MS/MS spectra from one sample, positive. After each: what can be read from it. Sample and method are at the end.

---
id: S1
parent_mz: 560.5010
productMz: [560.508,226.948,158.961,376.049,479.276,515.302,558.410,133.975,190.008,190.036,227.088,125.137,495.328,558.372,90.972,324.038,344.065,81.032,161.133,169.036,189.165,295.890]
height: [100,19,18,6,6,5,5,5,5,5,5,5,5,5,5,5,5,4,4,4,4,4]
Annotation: Best ion formula, uncertain: C36H66NO3+. A better scan would help confirm this. Observed at 9.7 min.

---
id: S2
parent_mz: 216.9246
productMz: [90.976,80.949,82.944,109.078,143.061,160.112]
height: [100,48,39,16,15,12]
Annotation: Reads as salt cluster ion (C2O2ClF3Na3+). A better scan would help confirm this. Confidence 0.91. Observed at 9.9 min.

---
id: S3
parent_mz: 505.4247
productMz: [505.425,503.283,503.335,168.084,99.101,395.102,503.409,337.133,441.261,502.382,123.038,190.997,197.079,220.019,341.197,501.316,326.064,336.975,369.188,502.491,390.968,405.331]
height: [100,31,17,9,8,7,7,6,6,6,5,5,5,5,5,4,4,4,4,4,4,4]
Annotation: Best ion formula, uncertain: C30H58NaO4+. This ion alone may not settle the call. Observed at 9.5 min.

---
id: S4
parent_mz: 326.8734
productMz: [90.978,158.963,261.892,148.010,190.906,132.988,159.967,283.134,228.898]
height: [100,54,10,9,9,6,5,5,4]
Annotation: Reads as inorganic or metal-containing ion. Confidence 0.80. Observed at 9.6 min.

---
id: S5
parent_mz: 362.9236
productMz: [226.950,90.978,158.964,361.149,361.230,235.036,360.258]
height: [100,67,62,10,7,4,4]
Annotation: Reads as inorganic or metal-containing ion. Confidence 0.80. Observed at 9.9 min.

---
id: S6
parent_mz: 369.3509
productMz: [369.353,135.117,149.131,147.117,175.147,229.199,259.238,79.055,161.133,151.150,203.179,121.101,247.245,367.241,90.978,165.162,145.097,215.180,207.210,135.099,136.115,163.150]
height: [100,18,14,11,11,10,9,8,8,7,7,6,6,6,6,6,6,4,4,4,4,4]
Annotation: Best ion formula, uncertain: C27H45+. Observed at 9.5 min.

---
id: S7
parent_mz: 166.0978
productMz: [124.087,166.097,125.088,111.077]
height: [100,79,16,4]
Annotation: Likely formula C8H11N3O ([M+H]+, ion C8H12N3O+). A better scan would help confirm this. Confidence 0.89. Observed at 10.0 min.
Ranked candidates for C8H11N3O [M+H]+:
N-(4,6-dimethylpyrimidin-2-yl)acetamide, CC(=O)Nc1nc(C)cc(C)n1 0.17
other 0.83
Peak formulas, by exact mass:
m/z 124.087 C6H10N3+ (loss of C2H2O)
m/z 166.097 C8H12N3O+ precursor

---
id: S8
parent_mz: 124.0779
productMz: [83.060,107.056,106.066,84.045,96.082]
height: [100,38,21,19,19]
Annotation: Low-mass fragments fit 106.066 C7H8N+, 96.082 C6H10N+, 84.045 C4H6NO+. No confident formula. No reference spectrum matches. Observed at 9.9 min.

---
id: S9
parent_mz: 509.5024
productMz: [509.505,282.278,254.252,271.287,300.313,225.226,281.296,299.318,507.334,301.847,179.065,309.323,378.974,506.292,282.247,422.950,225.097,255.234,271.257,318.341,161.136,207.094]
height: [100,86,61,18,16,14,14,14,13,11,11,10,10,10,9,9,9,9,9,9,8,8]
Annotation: The ion is C32H65N2O2+. A better scan would help confirm this. Observed at 9.6 min.

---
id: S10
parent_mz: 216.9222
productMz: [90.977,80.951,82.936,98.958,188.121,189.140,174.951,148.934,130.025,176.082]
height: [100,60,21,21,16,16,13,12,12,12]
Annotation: Reads as inorganic or metal-containing ion. Confidence 0.80. Observed at 9.6 min.

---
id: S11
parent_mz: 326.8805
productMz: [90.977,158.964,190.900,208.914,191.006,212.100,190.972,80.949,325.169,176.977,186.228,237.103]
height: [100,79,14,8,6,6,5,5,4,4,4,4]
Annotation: Reads as inorganic or metal-containing ion. A better scan would help confirm this. Confidence 0.76. Observed at 9.7 min.

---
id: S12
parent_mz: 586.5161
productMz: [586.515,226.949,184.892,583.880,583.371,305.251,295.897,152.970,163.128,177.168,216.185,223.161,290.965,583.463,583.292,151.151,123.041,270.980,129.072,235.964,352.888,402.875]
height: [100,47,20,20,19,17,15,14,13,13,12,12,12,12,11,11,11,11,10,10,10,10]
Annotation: The ion is C36H69NNaO3+. This ion alone may not settle the call. Some main peaks are unassigned, so the spectrum may be mixed. Observed at 9.8 min.

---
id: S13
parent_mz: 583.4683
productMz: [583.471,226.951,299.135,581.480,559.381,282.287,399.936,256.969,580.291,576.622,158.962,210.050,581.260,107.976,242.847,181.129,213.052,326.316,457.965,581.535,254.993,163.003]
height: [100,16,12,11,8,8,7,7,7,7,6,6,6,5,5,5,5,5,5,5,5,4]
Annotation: Best ion formula, uncertain: C36H64NaO4+. This ion alone may not settle the call. Observed at 9.7 min.

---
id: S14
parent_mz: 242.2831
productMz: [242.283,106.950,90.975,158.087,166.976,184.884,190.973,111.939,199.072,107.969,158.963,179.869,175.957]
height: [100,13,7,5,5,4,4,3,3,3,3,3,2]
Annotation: Best ion formula, uncertain: C16H36N+. A better scan would help confirm this. Observed at 10.0 min.

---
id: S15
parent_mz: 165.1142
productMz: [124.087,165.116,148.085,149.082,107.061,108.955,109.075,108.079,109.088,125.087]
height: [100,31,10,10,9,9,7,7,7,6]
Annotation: Best ion formula, uncertain: C8H13N4+. A better scan would help confirm this. Confidence 0.70. Observed at 9.8 min.
Peak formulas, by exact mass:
m/z 107.061 C6H7N2+ (loss of C2H6N2)
m/z 124.087 C6H10N3+ (loss of C2H3N)
m/z 149.082 C7H9N4+ (loss of CH4)
m/z 165.116 C8H13N4+ precursor

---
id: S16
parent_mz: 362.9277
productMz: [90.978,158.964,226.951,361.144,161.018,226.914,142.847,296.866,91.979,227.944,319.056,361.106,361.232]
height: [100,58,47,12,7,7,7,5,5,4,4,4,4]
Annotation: Reads as inorganic or metal-containing ion. Confidence 0.80. Observed at 9.9 min.

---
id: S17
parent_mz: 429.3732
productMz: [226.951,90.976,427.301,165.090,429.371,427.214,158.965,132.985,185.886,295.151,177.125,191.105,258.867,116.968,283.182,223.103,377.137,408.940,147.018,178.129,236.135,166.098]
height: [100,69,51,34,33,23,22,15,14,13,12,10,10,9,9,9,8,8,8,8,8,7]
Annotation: The ion is C29H49O2+. A better scan would help confirm this. Some main peaks are unassigned, so the spectrum may be mixed. Observed at 9.5 min.

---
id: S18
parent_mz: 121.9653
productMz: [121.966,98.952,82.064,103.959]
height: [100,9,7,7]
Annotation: Reads as inorganic or metal-containing ion. Confidence 0.80. Observed at 9.7 min.

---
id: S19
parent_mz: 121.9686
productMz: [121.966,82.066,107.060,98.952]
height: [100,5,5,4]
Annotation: Reads as inorganic or metal-containing ion. A better scan would help confirm this. Confidence 0.77. Observed at 9.9 min.

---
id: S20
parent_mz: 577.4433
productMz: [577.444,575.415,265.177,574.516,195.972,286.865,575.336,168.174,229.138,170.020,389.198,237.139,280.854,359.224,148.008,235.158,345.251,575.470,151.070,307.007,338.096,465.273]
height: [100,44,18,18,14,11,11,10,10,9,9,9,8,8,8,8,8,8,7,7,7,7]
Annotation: Low-mass fragments fit 168.174 C11H22N+. No confident formula. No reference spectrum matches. Observed at 9.5 min.

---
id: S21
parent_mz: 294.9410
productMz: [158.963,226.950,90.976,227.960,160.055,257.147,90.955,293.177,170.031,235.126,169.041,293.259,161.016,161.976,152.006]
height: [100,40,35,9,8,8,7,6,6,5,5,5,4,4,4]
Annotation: Reads as salt cluster ion (C4O4F6Na3+). Confidence 0.97. Observed at 9.9 min.

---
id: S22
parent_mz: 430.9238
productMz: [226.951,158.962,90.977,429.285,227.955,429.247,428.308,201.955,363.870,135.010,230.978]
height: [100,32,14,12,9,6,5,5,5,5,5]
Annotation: Reads as inorganic or metal-containing ion. Confidence 0.80. Observed at 10.0 min.

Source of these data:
Species: Homo sapiens
Mass spectrometer: impact
Study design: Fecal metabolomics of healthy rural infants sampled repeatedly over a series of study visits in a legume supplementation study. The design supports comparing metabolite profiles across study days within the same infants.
Material: feces
Method: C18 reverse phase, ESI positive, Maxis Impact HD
Clinical group: healthy
Extract: ethanol-water (9:1)
Time: day 12
Title: Malawi Legume Study
MassIVE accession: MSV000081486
